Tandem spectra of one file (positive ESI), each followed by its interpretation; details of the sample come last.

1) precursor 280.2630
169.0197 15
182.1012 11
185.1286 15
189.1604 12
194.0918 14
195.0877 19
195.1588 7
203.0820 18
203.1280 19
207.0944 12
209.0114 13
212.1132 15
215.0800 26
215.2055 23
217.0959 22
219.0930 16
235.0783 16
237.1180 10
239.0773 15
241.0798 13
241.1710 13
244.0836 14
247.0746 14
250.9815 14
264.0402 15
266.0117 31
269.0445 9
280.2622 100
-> Tentative composition C18H34NO+. Some main peaks are unassigned, so the spectrum may be mixed. Retention 4.3 min.

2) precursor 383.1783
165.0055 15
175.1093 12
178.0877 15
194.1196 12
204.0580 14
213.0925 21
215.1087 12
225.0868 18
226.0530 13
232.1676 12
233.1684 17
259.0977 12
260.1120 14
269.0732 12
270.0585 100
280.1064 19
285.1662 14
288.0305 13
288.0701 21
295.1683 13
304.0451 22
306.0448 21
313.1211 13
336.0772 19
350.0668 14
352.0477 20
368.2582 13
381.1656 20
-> Tentative composition C22H27N2O2S+. Retention 4.5 min.

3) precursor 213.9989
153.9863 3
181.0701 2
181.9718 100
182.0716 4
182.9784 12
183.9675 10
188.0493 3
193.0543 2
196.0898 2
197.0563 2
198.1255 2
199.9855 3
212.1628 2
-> Likely inorganic or metal-containing ion. This scan alone may not settle the call. Retention 4.5 min.

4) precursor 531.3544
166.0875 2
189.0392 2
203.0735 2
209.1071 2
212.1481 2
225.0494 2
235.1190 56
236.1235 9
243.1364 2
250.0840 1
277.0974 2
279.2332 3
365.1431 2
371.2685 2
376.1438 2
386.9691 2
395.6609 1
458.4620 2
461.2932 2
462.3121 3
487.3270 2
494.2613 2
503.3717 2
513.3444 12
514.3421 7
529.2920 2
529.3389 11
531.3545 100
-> Precursor loses H2O to 513.3444. Ranked ion formulas (unconfirmed): C29H47N4O5+ (score 0.12, explains 67%). Retention 4.8 min.

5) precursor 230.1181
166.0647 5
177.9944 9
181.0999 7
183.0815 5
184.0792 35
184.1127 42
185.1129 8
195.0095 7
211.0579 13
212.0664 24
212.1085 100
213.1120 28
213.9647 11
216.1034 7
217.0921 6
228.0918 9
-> Tentative composition C14H16NO2+. This spectrum alone may not be enough to confirm it. Retention 4.8 min.

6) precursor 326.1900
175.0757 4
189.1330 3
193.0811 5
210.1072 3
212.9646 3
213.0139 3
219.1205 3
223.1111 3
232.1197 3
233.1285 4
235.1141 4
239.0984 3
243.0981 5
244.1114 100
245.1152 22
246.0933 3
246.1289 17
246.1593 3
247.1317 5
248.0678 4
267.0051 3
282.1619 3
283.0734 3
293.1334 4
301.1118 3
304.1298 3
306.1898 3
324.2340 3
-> Ranked ion formulas (unconfirmed): C24H24N+ (score 0.09, explains 19%). Retention 5.1 min.

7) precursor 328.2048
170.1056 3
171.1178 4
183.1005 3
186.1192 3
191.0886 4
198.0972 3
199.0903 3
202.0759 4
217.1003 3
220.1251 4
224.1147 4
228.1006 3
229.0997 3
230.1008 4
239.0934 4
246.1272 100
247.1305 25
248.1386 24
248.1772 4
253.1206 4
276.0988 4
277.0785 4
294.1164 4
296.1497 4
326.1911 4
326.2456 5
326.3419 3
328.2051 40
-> Ranked ion formulas (unconfirmed): C24H26N+ (score 0.14, explains 26%). Retention 5.2 min.

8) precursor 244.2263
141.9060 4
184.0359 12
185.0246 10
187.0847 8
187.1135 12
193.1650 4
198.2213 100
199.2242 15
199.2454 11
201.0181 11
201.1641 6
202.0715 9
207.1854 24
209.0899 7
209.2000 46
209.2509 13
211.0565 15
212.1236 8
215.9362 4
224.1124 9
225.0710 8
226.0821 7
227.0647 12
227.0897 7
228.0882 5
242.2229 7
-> Tentative composition C14H30NO2+. Some main peaks are unassigned, so the spectrum may be mixed. Retention 5.3 min.

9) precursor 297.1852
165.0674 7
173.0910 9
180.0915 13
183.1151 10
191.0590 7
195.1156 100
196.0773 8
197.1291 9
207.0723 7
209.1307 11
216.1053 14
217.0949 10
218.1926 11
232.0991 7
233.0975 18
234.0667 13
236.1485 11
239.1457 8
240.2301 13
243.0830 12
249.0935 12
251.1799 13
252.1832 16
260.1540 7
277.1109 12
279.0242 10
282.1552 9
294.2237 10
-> Tentative composition C20H25O2+. Retention 5.4 min.

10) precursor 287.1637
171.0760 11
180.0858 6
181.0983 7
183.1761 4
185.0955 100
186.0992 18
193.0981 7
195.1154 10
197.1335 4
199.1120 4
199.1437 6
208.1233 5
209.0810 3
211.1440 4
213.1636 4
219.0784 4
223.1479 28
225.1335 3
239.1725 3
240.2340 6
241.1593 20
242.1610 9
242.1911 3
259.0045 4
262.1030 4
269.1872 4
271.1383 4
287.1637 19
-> Ion C18H23O3+, likely [M+H]+ of C18H22O3; structure open. Retention 5.7 min.
Possible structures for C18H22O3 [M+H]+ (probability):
- Methallenestril, CCC(c1ccc2cc(OC)ccc2c1)C(C)(C)C(=O)O: 0.23
- COc1ccc2c(c1)C13CCCC(C)(C)C1CC2OC3=O: 0.04
- not listed: 0.73
Annotated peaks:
- 185.0955 C13H13O+ loss of C5H10O2
- 223.1479 C17H19+ loss of CH2O2 + H2O
- 241.1593 C17H21O+ loss of CH2O2
- 287.1637 C18H23O3+ (precursor)

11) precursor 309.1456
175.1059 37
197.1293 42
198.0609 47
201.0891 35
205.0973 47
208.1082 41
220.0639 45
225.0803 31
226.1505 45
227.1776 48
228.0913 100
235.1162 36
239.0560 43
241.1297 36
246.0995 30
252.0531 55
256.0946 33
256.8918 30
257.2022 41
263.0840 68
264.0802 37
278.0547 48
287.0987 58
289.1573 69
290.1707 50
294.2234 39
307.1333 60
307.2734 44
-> Ion formula C18H22NaO3+; adduct and structure open. This ion alone may not settle the call. Some main peaks are unassigned, so the spectrum may be mixed. Retention 5.7 min.

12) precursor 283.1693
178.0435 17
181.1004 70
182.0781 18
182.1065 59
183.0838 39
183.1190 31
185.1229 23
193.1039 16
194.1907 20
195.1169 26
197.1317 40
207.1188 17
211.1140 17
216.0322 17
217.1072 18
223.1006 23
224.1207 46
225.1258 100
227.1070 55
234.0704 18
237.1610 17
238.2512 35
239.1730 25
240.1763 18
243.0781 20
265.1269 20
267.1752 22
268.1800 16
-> Tentative composition C19H23O2+. Some main peaks are unassigned, so the spectrum may be mixed. Retention 5.8 min.

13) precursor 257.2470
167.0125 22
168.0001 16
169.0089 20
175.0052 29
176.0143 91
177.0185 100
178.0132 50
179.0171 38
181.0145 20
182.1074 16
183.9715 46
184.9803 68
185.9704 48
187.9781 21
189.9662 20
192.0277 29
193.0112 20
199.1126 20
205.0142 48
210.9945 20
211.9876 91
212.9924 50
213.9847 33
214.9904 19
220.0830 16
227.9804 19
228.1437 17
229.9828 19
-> Tentative composition C16H33O2+. Some main peaks are unassigned, so the spectrum may be mixed. Retention 5.9 min.

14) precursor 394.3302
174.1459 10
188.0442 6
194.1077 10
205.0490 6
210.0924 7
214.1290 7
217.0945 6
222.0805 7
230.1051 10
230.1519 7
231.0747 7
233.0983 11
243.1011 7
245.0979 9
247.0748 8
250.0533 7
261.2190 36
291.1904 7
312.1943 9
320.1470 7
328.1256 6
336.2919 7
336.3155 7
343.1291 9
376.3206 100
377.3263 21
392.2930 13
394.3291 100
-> Tentative composition C24H44NO3+. Retention 6.0 min.
Annotated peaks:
- 376.3206 C24H42NO2+ loss of H2O
- 394.3291 C24H44NO3+ (precursor)

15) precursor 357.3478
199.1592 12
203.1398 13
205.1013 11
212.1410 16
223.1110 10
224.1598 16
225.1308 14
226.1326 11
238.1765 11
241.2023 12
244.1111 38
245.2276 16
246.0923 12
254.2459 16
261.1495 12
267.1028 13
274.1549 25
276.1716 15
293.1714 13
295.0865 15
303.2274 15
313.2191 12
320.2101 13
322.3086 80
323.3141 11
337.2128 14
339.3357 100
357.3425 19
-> Tentative composition C21H45N2O2+. Some main peaks are unassigned, so the spectrum may be mixed. Retention 6.0 min.

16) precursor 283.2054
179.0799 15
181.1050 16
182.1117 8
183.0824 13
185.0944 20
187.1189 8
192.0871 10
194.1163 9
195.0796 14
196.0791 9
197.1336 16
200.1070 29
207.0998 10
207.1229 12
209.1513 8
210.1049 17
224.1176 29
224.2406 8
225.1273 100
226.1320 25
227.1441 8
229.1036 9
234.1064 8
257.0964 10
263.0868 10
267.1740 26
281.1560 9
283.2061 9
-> Tentative composition C20H27O+. Retention 6.1 min.

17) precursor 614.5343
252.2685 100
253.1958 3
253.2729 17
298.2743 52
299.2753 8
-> Ranked ion formulas (unconfirmed): C36H72NO6+ (score 0.88, explains 59%). If right, neutral C36H68O6, [M+NH4]+. Assuming C36H72NO6+: fragment formulas: 298.2743 C18H36NO2+, 252.2685 C17H34N+. Retention 6.1 min.

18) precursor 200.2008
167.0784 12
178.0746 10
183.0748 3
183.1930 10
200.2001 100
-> Tentative composition C12H26NO+. Retention 6.2 min.

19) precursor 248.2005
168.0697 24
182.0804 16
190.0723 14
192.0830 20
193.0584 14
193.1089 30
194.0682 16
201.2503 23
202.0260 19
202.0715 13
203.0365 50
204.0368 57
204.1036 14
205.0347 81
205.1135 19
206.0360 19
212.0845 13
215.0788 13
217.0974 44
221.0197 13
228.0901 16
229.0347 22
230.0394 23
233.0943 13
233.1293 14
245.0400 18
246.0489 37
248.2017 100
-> Tentative composition C16H26NO+. Some main peaks are unassigned, so the spectrum may be mixed. Retention 6.2 min.

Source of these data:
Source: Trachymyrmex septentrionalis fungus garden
Acquired on: maXis
Method: C18 reversed phase, ESI, maXis Q-TOF
Material: fungus garden
Extract: dichloromethane/methanol
Dataset: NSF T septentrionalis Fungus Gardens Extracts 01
